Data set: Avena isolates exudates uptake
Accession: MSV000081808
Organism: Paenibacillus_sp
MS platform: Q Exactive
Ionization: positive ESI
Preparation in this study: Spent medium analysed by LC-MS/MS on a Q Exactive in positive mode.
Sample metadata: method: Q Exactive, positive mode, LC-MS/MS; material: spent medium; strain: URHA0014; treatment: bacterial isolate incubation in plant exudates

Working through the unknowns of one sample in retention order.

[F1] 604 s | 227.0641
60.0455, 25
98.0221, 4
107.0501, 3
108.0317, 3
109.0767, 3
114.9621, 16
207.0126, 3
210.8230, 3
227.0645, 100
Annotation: Fragments with one fitting formula: 60.0455 C2H6NO+. No confident formula. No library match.

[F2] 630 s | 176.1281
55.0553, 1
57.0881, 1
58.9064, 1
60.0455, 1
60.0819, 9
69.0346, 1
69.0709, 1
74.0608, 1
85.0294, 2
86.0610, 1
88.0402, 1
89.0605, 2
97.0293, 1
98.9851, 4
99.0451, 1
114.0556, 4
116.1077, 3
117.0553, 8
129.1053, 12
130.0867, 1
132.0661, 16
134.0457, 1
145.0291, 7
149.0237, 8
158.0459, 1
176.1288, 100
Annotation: Fragments with one fitting formula: 132.0661 C5H10NO3+, 117.0553 C5H9O3+, 116.1077 C6H14NO+, 89.0605 C4H9O2+, 88.0402 C3H6NO2+, 74.0608 C3H8NO+, 69.0709 C5H9+, 60.0819 C3H10N+, 60.0455 C2H6NO+, 55.0553 C4H7+. No confident formula. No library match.

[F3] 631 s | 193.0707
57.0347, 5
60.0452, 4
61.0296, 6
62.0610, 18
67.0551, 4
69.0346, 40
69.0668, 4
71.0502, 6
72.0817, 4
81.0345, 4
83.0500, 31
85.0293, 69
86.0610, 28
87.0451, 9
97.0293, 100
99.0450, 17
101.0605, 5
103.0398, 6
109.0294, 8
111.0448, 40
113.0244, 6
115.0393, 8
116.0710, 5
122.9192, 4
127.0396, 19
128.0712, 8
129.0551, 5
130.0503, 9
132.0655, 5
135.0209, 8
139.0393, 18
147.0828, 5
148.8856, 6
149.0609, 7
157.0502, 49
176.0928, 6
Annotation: Fragments with one fitting formula: 132.0655 C5H10NO3+, 130.0503 C5H8NO3+, 128.0712 C6H10NO2+, 127.0396 C6H7O3+, 115.0393 C5H7O3+, 103.0398 C4H7O3+, 99.0450 C5H7O2+, 87.0451 C4H7O2+, 86.0610 C4H8NO+, 85.0293 C4H5O2+, 83.0500 C5H7O+, 71.0502 C4H7O+, 69.0346 C4H5O+, 62.0610 C2H8NO+, 61.0296 C2H5O2+. No confident formula. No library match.

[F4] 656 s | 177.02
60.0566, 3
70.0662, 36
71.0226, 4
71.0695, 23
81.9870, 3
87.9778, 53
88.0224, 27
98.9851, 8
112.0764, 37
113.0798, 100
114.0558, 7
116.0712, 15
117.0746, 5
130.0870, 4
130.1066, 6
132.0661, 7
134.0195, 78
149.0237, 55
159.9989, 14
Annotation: Fragments with one fitting formula: 114.0558 C5H8NO2+. No confident formula. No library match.

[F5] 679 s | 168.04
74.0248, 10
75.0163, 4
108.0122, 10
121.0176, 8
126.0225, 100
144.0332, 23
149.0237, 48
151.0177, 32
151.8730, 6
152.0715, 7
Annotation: Fragments with one fitting formula: 74.0248 C2H4NO2+. No confident formula. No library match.

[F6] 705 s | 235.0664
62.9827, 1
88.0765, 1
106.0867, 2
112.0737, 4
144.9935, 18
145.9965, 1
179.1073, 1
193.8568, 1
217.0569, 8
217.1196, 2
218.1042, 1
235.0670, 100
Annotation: No confident formula. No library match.

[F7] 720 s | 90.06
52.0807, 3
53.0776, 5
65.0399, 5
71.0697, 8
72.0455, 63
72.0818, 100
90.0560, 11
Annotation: No confident formula. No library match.

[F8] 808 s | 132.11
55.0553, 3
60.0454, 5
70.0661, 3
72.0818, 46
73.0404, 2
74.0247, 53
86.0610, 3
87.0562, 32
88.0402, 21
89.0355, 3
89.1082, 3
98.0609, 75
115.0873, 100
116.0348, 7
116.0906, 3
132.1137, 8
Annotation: No confident formula. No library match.

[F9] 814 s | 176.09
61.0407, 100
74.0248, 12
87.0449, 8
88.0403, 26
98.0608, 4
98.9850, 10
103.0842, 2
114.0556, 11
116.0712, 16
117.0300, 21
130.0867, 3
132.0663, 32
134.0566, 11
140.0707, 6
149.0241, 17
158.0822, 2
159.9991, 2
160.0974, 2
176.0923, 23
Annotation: Fragments with one fitting formula: 132.0663 C5H10NO3+. No confident formula. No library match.

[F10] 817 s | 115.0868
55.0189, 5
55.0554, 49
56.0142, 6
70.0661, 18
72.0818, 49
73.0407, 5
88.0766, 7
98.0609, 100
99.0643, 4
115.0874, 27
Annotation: Fragments with one fitting formula: 98.0609 C5H8NO+, 88.0766 C4H10NO+, 73.0407 C2H5N2O+, 72.0818 C4H10N+, 70.0661 C4H8N+. No confident formula. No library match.

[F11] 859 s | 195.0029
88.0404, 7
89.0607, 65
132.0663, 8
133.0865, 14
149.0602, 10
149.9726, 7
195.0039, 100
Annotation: No confident formula. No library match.

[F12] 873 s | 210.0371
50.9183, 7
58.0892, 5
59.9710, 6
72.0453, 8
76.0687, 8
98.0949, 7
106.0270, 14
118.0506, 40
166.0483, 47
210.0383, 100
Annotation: Fragments with one fitting formula: 118.0506 C4H8NO3+, 72.0453 C3H6NO+. No confident formula. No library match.

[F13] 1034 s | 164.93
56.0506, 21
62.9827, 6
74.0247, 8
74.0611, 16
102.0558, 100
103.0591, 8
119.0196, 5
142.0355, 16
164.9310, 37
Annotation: No confident formula. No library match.

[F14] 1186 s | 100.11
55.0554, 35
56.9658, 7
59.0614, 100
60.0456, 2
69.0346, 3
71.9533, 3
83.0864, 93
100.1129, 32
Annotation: No confident formula. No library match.

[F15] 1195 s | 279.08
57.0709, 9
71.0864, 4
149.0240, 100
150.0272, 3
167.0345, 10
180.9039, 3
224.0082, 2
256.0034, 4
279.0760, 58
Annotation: Fragments with one fitting formula: 57.0709 C4H9+. No confident formula. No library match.
